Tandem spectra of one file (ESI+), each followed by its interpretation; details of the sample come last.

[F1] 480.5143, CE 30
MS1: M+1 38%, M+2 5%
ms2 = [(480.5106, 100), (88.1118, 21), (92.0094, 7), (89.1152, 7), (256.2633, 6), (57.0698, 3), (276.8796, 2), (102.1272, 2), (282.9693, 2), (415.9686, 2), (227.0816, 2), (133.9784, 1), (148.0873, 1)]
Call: Low-mass fragments fit 102.1272 C6H16N+, 88.1118 C5H14N+, 57.0698 C4H9+. Formula: undetermined. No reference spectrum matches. Elutes at 1288 s.

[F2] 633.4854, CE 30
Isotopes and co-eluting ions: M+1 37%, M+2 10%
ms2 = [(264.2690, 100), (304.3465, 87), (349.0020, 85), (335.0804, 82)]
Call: Composition C37H70KO5+; not identified further. Another ion of the same compound would help confirm this. Much of the strong signal is not assigned to this ion. Elutes at 1295 s.

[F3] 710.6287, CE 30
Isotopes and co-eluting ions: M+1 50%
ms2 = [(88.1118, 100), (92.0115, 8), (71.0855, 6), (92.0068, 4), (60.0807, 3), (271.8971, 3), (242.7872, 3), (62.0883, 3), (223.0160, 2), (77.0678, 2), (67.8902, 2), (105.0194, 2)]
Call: Low-mass fragments fit 88.1118 C5H14N+, 71.0855 C5H11+. Formula: undetermined. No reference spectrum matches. Elutes at 1296 s.

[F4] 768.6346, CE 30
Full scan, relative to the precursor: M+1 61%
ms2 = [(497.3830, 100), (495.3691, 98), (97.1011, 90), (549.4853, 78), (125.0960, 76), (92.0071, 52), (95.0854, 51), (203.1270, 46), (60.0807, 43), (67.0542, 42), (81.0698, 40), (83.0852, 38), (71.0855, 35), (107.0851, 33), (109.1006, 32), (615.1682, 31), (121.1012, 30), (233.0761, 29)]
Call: Low-mass fragments fit 125.0960 C8H13O+, 121.1012 C9H13+, 109.1006 C8H13+, 107.0851 C8H11+, 97.1011 C7H13+, 95.0854 C7H11+, 83.0852 C6H11+, 81.0698 C6H9+, 71.0855 C5H11+, 67.0542 C5H7+, 60.0807 C3H10N+. Formula: undetermined. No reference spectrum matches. Elutes at 1297 s.

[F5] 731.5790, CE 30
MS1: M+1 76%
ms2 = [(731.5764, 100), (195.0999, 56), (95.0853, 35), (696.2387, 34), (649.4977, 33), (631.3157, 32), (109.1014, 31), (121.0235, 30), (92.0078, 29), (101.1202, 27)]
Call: Composition C43H80NaO7+; not identified further. Another ion of the same compound would help confirm this. Elutes at 1297 s.

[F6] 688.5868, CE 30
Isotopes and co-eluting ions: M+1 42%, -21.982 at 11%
ms2 = [(341.3029, 100), (95.0853, 44, "C7H11+"), (81.0698, 40, "C6H9+"), (387.2857, 38), (92.0100, 33), (201.1641, 30, "C15H21+"), (71.0853, 23, "C5H11+"), (109.1006, 20, "C8H13+"), (57.0702, 16, "C4H9+"), (67.0541, 16, "C5H7+")]
Call: Composition C43H78NO5+; not identified further. Likely class: Glycerolipids. Confidence 0.98. Elutes at 1298 s.

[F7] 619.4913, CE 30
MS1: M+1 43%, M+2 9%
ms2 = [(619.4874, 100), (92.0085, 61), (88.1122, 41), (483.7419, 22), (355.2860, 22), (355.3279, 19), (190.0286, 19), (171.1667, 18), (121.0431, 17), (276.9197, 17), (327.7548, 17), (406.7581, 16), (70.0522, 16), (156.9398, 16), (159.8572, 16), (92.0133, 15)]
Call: Composition C36H68NaO6+; not identified further. Another ion of the same compound would help confirm this. Much of the strong signal is not assigned to this ion. Elutes at 1302 s.

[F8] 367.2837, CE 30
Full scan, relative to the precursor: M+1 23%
ms2 = [(92.0104, 100), (57.0335, 84, "C3H5O+"), (367.2825, 75, "C22H39O4+ (precursor)"), (81.0696, 74, "C6H9+"), (95.0852, 73, "C7H11+"), (135.1161, 53, "C10H15+"), (97.1008, 51, "C7H13+"), (149.1326, 42, "C11H17+"), (345.8139, 42), (109.1009, 41, "C8H13+"), (83.0852, 38, "C6H11+"), (219.2100, 38, "C16H27+ (C6H12O4 lost)"), (230.0862, 38), (67.0542, 37, "C5H7+"), (334.7035, 37), (239.2964, 35), (86.9158, 35), (57.0825, 33)]
Call: Tentative composition C22H39O4+. Confidence 0.79. Elutes at 1302 s.

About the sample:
Sample origin: Mus musculus
Acquired on: Thermo Q Exactive Orbitrap
Preparation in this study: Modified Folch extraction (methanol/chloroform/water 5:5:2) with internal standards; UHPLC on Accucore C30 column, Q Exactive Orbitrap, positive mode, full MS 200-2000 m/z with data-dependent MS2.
Time: 96 h
Material: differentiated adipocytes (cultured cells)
Strain: 3T3-L1
Genotype: wild type
Treatment: odd-chain fatty acid mix (FA 15:0, FA 17:0)
Dose: 100 uM
Study: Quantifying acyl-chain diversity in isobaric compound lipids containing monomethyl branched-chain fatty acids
